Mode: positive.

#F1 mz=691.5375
184.074/36 <C5H15NO4P+>
691.535/100 <C37H76N2O7P+ (precursor)>
What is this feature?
A weak lead: SM 32:1;O3, C37H75N2O7P, [M+H]+. Observed at 5.0 min.

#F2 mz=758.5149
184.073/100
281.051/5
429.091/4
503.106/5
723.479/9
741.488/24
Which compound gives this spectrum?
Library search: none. Tentative formulas, best first: C44H72NO9+ (76% of fragment height); C37H77NO12P+ (81% of fragment height). Observed at 4.4 min.

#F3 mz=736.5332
159.029/3 <C6H7O5+>
263.236/8 <C18H31O+>
279.232/4 <C18H31O2+>
281.248/7 <C18H33O2+>
385.234/3
403.246/8 <C24H35O5+>
421.257/12 <C24H37O6+>
439.268/5 <C24H39O7+>
543.476/10 <C36H63O3+ (loss of C6H11NO6)>
665.480/3 <C42H65O6+ (loss of H9NO3)>
683.486/5 <C42H67O7+ (loss of 2 H2O + NH3)>
701.494/25 <C42H69O8+ (loss of H2O + NH3)>
719.504/82 <C42H71O9+ (loss of NH3)>
736.534/100 <C42H74NO9+ (precursor)>
Annotation?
Tentative composition C42H74NO9+. Observed at 4.9 min.

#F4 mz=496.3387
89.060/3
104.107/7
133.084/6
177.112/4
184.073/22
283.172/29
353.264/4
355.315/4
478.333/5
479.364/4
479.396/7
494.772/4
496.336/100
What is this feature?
Tentative composition C24H51NO7P+. This scan alone may not settle the call. Observed at 3.0 min.

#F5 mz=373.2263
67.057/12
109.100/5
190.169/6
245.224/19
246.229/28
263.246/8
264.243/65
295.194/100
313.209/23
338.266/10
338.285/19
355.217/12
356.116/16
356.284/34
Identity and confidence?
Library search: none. Formula: undetermined. Precursor loses H2O to 355.217, C2H4O2 to 313.209. Observed at 2.3 min.

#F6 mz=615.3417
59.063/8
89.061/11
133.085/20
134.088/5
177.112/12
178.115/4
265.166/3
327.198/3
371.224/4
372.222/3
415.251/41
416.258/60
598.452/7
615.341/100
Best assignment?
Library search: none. Tentative formulas, best first: C35H52O7P+ (66% of fragment height). Observed at 1.9 min.

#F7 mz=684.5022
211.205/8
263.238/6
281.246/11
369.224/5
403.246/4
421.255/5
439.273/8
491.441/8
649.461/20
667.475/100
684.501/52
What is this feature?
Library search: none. Formula: undetermined. Observed at 4.5 min.

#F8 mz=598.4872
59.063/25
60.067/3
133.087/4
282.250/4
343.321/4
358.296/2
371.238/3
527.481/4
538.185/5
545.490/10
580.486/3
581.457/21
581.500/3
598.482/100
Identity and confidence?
Tentative composition C31H68NO9+. This scan alone may not settle the call. Observed at 3.0 min.

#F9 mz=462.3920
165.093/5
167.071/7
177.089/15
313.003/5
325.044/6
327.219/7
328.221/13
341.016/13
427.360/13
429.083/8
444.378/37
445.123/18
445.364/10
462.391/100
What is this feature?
Tentative composition C29H52NO3+. Observed at 3.7 min.

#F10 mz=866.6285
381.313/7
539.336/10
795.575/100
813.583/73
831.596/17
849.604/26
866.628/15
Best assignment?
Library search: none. Formula: undetermined. Precursor loses NH3 to 849.604, H2O + NH3 to 831.596. Observed at 4.5 min.

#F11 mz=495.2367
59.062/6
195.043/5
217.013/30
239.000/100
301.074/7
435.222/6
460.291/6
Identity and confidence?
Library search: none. Tentative formulas, best first: C26H39O7S+ (85% of fragment height). Observed at 2.3 min.

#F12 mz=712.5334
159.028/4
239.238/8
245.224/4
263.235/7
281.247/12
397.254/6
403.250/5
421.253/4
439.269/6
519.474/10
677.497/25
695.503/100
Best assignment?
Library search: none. Formula: undetermined. Precursor loses H2O + NH3 to 677.497. Observed at 5.2 min.

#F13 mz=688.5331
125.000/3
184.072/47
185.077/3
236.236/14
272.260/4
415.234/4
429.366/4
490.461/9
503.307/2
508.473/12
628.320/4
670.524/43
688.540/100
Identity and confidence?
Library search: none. Formula: undetermined. Precursor loses H2O to 670.524, C6H12O6 to 508.473. Observed at 5.4 min.

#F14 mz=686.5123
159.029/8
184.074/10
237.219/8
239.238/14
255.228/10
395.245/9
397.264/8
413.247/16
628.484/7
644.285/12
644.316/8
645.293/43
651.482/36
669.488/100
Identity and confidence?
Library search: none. Formula: undetermined. Precursor loses NH3 to 669.488, H2O + NH3 to 651.482. Observed at 5.1 min.

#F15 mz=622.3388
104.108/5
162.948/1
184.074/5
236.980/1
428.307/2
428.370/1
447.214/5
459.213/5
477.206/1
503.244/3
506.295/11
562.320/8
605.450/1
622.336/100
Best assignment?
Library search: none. Formula: undetermined. Precursor loses C2H4O2 to 562.320. Low-mass fragments fit 104.108 C5H14NO+. Observed at 2.5 min.

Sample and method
Organism: Homo sapiens
This injection: material: fasted plasma; clinical group: bipolar disorder (type I); method: positive mode QTOF
Title: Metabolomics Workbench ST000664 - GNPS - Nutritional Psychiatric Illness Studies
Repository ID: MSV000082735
